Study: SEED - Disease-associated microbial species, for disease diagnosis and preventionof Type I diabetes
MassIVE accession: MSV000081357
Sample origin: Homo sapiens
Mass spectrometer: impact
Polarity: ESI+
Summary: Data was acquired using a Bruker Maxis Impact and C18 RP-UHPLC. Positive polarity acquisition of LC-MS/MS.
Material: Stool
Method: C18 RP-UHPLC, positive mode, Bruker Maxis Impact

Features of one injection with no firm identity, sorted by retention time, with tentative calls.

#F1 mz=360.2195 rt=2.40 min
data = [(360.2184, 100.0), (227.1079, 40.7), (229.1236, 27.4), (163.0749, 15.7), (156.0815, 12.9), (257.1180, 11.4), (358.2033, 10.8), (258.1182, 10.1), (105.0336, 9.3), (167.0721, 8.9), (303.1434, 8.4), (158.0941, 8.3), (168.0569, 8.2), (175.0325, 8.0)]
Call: Tentative composition C21H30NO4+.
Peaks: 105.0336 = C7H5O+; 156.0815 = C11H10N+; 167.0721 = C9H11O3+ loss of C12H19NO; 227.1079 = C15H15O2+ loss of C6H15NO2; 229.1236 = C15H17O2+ loss of C6H13NO2; 257.1180 = C16H17O3+ loss of C5H13NO; 360.2184 = C21H30NO4+ precursor

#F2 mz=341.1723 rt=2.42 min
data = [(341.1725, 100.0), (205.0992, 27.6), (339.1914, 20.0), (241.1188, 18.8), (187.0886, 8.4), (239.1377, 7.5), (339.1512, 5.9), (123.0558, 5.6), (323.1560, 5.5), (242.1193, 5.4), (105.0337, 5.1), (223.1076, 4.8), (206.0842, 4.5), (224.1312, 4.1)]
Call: Not annotated.

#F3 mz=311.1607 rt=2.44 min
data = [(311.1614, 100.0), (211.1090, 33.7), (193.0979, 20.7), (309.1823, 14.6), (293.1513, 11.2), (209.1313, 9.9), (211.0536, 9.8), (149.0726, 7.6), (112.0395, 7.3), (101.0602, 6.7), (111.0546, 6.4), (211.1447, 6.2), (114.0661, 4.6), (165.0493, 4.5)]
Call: Tentative composition C15H23N2O5+.
Peaks: 101.0602 = C5H9O2+; 112.0395 = C5H6NO2+ loss of C10H17NO3; 149.0726 = C8H9N2O+ loss of C7H14O4; 193.0979 = C10H13N2O2+ loss of C5H10O3; 209.1313 = C11H17N2O2+ loss of C4H6O3; 211.1090 = C10H15N2O3+ loss of C5H8O2; 211.1447 = C11H19N2O2+ loss of C4H4O3; 293.1513 = C15H21N2O4+ loss of H2O; 311.1614 = C15H23N2O5+ precursor

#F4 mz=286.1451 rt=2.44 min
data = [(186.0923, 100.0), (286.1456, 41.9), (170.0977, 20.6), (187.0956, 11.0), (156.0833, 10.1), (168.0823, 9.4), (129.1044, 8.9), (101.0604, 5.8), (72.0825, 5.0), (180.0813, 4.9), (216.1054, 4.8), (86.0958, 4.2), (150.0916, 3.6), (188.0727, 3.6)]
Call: Formula candidates: C17H20NO3+ (score 0.73, explains 65%). The first would be C17H19NO3 as [M+H]+. If C17H20NO3+: main product ions: 186.0923 C12H12NO+, 180.0813 C13H10N+, 170.0977 C12H12N+, 168.0823 C12H10N+, 101.0604 C5H9O2+, 72.0825 C4H10N+.

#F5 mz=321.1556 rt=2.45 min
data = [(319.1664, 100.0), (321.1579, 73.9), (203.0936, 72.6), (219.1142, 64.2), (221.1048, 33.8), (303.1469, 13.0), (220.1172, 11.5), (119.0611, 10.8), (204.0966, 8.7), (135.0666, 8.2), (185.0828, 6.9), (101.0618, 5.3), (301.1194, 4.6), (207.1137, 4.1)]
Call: Losses from the precursor: H2O to 303.1469. Fragments with one fitting formula: 119.0611 C7H7N2+.

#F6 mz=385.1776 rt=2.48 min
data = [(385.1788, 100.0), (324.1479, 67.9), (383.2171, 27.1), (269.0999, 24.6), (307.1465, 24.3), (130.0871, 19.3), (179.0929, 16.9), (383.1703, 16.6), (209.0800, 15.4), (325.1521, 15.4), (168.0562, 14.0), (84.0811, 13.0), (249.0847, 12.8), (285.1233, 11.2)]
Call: Fragments with one fitting formula: 84.0811 C5H10N+. Possible markers: 84.0811 (lysine or pipecolate immonium).

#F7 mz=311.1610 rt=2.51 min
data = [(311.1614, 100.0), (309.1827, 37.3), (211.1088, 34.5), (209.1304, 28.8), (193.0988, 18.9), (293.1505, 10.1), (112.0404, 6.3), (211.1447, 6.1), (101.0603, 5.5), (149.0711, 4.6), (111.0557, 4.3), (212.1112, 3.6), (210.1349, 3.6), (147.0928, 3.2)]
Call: Losses from the precursor: H2O to 293.1505. Fragments with one fitting formula: 112.0404 C5H6NO2+, 111.0557 C5H7N2O+.

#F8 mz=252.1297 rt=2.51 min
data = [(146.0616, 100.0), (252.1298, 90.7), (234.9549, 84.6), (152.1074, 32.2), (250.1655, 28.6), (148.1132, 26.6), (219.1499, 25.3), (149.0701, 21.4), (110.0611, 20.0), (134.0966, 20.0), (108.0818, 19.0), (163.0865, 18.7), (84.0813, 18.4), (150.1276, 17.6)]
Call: No confident match or formula.

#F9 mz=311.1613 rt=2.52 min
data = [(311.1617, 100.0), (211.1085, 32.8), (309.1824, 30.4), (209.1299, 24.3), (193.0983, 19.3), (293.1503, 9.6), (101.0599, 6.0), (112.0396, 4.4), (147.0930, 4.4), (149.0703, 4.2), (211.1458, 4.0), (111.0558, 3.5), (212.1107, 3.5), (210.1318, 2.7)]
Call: Losses from the precursor: H2O to 293.1503. Fragments with one fitting formula: 111.0558 C5H7N2O+.

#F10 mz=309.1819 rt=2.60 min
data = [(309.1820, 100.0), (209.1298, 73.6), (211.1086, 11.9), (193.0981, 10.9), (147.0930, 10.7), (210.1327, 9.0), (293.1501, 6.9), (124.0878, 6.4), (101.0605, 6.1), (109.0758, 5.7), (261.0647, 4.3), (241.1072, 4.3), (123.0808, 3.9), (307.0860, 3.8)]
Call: Tentative composition C16H25N2O4+. This spectrum alone may not be enough to confirm it.
Peaks: 101.0605 = C5H9O2+; 109.0758 = C6H9N2+; 123.0808 = C8H11O+ loss of C8H14N2O3; 147.0930 = C9H11N2+ loss of C7H14O4; 193.0981 = C10H13N2O2+ loss of C6H12O2; 209.1298 = C11H17N2O2+ loss of C5H8O2; 211.1086 = C10H15N2O3+ loss of C6H10O; 293.1501 = C15H21N2O4+ loss of CH4; 309.1820 = C16H25N2O4+ precursor

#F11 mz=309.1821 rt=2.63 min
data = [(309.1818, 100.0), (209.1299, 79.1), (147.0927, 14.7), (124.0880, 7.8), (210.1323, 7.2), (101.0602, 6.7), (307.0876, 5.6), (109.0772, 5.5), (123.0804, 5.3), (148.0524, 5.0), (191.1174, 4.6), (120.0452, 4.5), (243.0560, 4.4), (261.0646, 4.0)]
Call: Formula candidates: C16H25N2O4+ (score 0.66, explains 64%). The first would be C16H24N2O4 as [M+H]+. If C16H25N2O4+: fragments: 209.1299 C11H17N2O2+, 147.0927 C9H11N2+, 123.0804 C8H11O+, 120.0452 C7H6NO+, 109.0772 C6H9N2+, 101.0602 C5H9O2+.

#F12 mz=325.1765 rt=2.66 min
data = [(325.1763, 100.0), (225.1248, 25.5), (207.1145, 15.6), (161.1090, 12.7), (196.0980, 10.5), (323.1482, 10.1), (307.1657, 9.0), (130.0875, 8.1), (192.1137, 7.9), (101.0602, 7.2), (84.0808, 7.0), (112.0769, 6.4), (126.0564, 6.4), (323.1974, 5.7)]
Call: Tentative composition C16H25N2O5+. A better scan would help confirm this.
Peaks: 84.0808 = C5H10N+; 101.0602 = C5H9O2+; 112.0769 = C6H10NO+; 126.0564 = C6H8NO2+ loss of C10H17NO3; 130.0875 = C6H12NO2+ loss of C10H13NO3; 161.1090 = C10H13N2+ loss of C6H12O5; 196.0980 = C10H14NO3+ loss of C6H11NO2; 207.1145 = C11H15N2O2+ loss of C5H10O3; 225.1248 = C11H17N2O3+ loss of C5H8O2; 307.1657 = C16H23N2O4+ loss of H2O; 325.1763 = C16H25N2O5+ precursor

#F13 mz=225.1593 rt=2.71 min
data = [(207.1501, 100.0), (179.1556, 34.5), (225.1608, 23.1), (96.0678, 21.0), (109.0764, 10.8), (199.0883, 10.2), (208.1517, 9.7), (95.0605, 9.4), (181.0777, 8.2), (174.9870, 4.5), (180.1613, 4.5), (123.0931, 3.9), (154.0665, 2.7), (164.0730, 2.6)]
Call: C12H21N2O2+; most likely C12H20N2O2 as [M+H]+. No structure assigned.
Peaks: 95.0605 = C5H7N2+ loss of C7H14O2; 109.0764 = C6H9N2+ loss of C6H12O2; 179.1556 = C11H19N2+ loss of CH2O2; 207.1501 = C12H19N2O+ loss of H2O; 225.1608 = C12H21N2O2+ precursor

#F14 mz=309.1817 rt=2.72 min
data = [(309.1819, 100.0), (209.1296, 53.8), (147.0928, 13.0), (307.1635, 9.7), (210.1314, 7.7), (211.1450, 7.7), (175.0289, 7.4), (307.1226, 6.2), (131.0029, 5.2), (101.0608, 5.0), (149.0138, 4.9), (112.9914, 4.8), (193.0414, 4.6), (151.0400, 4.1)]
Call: Tentative composition C16H25N2O4+. This spectrum alone may not be enough to confirm it.
Peaks: 101.0608 = C5H9O2+; 147.0928 = C9H11N2+ loss of C7H14O4; 151.0400 = C8H7O3+ loss of C8H18N2O; 209.1296 = C11H17N2O2+ loss of C5H8O2; 211.1450 = C11H19N2O2+ loss of C5H6O2; 309.1819 = C16H25N2O4+ precursor

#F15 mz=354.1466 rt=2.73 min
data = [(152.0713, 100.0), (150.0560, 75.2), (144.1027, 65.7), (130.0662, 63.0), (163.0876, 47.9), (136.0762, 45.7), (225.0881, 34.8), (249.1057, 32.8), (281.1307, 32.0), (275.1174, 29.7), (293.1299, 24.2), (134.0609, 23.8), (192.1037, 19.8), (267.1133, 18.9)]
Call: Reads as metal adduct ion.

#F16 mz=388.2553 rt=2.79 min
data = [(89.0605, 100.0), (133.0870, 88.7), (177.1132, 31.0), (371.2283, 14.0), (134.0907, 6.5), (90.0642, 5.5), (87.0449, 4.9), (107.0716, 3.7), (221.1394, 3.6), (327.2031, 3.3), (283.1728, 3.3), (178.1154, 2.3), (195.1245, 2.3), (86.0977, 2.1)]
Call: Likely Octaethylene glycol, OCCOCCOCCOCCOCCOCCOCCOCCO (C16H34O9, [M+NH4]+).
Ranked candidates for C16H34O9 [M+NH4]+: Octaethylene glycol, OCCOCCOCCOCCOCCOCCOCCOCCO: 0.88; something else: 0.12
Peaks: 87.0449 = C4H7O2+; 89.0605 = C4H9O2+; 133.0870 = C6H13O3+; 177.1132 = C8H17O4+; 371.2283 = C16H35O9+ loss of NH3

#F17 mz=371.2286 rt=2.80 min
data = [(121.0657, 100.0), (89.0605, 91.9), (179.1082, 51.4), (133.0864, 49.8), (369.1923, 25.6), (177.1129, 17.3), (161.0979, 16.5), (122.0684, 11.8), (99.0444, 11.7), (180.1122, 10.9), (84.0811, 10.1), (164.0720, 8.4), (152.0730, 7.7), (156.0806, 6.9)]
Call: Fragments with one fitting formula: 152.0730 C8H10NO2+, 89.0605 C4H9O2+, 84.0811 C5H10N+. Possible markers: 89.0605 (polyethylene glycol unit).

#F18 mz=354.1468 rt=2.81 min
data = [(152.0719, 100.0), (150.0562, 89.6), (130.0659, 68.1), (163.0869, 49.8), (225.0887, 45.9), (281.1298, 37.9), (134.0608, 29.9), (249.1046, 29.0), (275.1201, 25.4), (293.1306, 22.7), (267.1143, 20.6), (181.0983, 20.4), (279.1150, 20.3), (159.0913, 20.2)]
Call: C19H20N3O4+; most likely C19H19N3O4 as [M+H]+. No structure assigned.
Ranked candidates for C19H19N3O4 [M+H]+: Cc1ncc(CO)c(C2NC(C(=O)O)Cc3c2[nH]c2ccccc32)c1O: 0.46; Cc1ncc(CO)c(C=NC(Cc2c[nH]c3ccccc23)C(=O)O)c1O: 0.09; O=C(O)C1=CC(=CC=NC(Cc2c[nH]c3ccccc23)C(=O)O)CCN1: 0.03; something else: 0.42
Peaks: 130.0659 = C9H8N+; 134.0608 = C8H8NO+; 150.0562 = C8H8NO2+; 152.0719 = C8H10NO2+; 163.0869 = C9H11N2O+ loss of C10H9NO3; 181.0983 = C9H13N2O2+ loss of C10H7NO2; 225.0887 = C10H13N2O4+ loss of C9H7N; 249.1046 = C16H13N2O+ loss of C3H7NO3; 267.1143 = C16H15N2O2+ loss of C3H5NO2; 275.1201 = C18H15N2O+ loss of CH5NO3; 279.1150 = C17H15N2O2+ loss of C2H5NO2; 281.1298 = C17H17N2O2+ loss of C2H3NO2; 293.1306 = C18H17N2O2+ loss of CH3NO2

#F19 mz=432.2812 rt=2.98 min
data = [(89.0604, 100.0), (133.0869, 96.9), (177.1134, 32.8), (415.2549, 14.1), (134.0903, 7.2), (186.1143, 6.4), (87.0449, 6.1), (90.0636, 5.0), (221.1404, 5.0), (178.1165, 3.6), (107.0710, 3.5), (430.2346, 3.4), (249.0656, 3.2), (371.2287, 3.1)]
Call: Likely Nonaethylene glycol, OCCOCCOCCOCCOCCOCCOCCOCCOCCO (C18H38O10, [M+NH4]+).
Ranked candidates for C18H38O10 [M+NH4]+: Nonaethylene glycol, OCCOCCOCCOCCOCCOCCOCCOCCOCCO: 0.86; something else: 0.14
Peaks: 87.0449 = C4H7O2+; 89.0604 = C4H9O2+; 133.0869 = C6H13O3+; 177.1134 = C8H17O4+; 186.1143 = C9H16NO3+; 221.1404 = C10H21O5+; 415.2549 = C18H39O10+ loss of NH3

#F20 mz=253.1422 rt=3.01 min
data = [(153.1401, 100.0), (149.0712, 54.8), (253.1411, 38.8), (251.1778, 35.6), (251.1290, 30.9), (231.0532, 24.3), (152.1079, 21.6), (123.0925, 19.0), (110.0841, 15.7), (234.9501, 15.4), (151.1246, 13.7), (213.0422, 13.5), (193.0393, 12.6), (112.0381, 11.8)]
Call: Fragments with one fitting formula: 151.1246 C9H15N2+, 123.0925 C7H11N2+.

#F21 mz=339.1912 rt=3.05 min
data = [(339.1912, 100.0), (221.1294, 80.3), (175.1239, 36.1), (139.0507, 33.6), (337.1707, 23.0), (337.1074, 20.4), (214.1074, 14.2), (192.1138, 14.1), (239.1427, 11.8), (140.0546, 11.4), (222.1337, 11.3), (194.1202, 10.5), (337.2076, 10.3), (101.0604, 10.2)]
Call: Formula candidates: C17H27N2O5+ (score 0.19, explains 62%).

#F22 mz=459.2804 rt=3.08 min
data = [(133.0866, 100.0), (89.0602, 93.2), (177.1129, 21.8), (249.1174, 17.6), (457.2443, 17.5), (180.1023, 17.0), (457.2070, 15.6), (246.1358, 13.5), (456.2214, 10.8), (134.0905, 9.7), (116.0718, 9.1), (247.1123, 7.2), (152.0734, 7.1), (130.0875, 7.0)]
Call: Likely decaethylene glycol, OCCOCCOCCOCCOCCOCCOCCOCCOCCOCCO (C20H42O11, [M+H]+).
Ranked candidates for C20H42O11 [M+H]+: decaethylene glycol, OCCOCCOCCOCCOCCOCCOCCOCCOCCOCCO: 0.82; something else: 0.18
Peaks: 89.0602 = C4H9O2+; 133.0866 = C6H13O3+; 177.1129 = C8H17O4+

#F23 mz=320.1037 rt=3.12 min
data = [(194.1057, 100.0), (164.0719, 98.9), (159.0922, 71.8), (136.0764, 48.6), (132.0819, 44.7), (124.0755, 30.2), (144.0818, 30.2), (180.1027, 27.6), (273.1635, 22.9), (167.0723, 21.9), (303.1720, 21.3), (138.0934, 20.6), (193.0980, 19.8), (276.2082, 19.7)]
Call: Fragments with one fitting formula: 144.0818 C10H10N+, 138.0934 C8H12NO+, 132.0819 C9H10N+.

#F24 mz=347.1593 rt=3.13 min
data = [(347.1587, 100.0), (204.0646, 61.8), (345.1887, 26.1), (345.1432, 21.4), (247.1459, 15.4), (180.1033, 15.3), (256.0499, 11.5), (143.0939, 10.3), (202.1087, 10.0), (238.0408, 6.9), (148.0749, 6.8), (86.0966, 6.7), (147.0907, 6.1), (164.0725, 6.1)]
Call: Fragments with one fitting formula: 86.0966 C5H12N+.

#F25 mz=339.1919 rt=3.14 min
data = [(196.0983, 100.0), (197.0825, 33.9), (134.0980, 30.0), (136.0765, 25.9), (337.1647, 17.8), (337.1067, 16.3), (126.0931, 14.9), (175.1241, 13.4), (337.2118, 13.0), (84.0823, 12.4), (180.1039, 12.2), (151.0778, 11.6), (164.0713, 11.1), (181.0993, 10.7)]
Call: Formula candidates: C17H27N2O5+ (score 0.09, explains 78%). Fragments with one fitting formula: 151.0778 C9H11O2+, 134.0980 C9H12N+, 126.0931 C7H12NO+, 84.0823 C5H10N+.

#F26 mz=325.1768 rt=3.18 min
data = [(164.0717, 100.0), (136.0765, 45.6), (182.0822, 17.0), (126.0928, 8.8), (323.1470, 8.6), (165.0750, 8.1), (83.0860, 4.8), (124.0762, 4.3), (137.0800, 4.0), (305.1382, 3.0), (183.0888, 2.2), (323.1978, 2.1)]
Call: Tentative composition C16H25N2O5+. This spectrum alone may not be enough to confirm it.
Peaks: 83.0860 = C6H11+; 124.0762 = C7H10NO+; 126.0928 = C7H12NO+ loss of C9H13NO4; 136.0765 = C8H10NO+ loss of C8H15NO4; 164.0717 = C9H10NO2+ loss of C7H15NO3; 182.0822 = C9H12NO3+ loss of C7H13NO2

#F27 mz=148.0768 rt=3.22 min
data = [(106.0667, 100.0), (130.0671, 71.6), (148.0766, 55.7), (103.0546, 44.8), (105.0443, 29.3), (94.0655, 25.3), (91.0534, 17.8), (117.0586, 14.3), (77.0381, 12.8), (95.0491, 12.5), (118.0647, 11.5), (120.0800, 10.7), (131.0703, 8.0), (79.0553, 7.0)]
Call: Likely O=C1CCc2ccccc2N1 (C9H9NO, [M+H]+).
Ranked candidates for C9H9NO [M+H]+: O=C1CCc2ccccc2N1: 0.81; something else: 0.19
Peaks: 77.0381 = C6H5+ phenyl; 79.0553 = C6H7+ loss of C3H3NO; 94.0655 = C6H8N+ loss of C3H2O; 95.0491 = C6H7O+ loss of C3H3N; 103.0546 = C8H7+ loss of CH3NO; 106.0667 = C7H8N+ loss of C2H2O; 117.0586 = C8H7N+•; 130.0671 = C9H8N+ loss of H2O; 148.0766 = C9H10NO+ precursor

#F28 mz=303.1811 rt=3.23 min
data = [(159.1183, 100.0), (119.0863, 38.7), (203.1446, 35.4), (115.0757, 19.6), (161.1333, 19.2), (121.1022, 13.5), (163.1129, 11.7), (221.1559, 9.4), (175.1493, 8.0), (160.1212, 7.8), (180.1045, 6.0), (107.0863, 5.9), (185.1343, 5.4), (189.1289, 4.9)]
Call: C15H27O6+; most likely C15H26O6 as [M+H]+. No structure assigned.
Peaks: 107.0863 = C8H11+ loss of C7H16O6; 115.0757 = C6H11O2+ loss of C9H16O4; 119.0863 = C9H11+ loss of C6H16O6; 121.1022 = C9H13+ loss of C6H14O6; 159.1183 = C12H15+ loss of C3H12O6; 161.1333 = C12H17+ loss of C3H10O6; 163.1129 = C11H15O+ loss of C4H12O5; 175.1493 = C13H19+ loss of C2H8O6; 185.1343 = C14H17+ loss of CH10O6; 189.1289 = C13H17O+ loss of C2H10O5; 203.1446 = C14H19O+ loss of CH8O5; 221.1559 = C14H21O2+ loss of CH6O4

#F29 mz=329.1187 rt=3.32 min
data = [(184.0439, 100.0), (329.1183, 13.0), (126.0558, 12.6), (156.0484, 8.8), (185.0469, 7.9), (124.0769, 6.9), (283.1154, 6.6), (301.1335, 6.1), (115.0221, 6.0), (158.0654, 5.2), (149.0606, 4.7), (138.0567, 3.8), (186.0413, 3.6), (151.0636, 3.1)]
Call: Tentative composition C14H21N2O5S+.
Peaks: 115.0221 = C5H7OS+; 124.0769 = C7H10NO+; 126.0558 = C6H8NO2+; 149.0606 = C9H9O2+ loss of C5H12N2O3S; 156.0484 = C7H10NOS+ loss of C7H11NO4; 158.0654 = C7H12NOS+ loss of C7H9NO4; 184.0439 = C8H10NO2S+ loss of C6H11NO3; 283.1154 = C13H19N2O3S+ loss of CH2O2; 329.1183 = C14H21N2O5S+ precursor
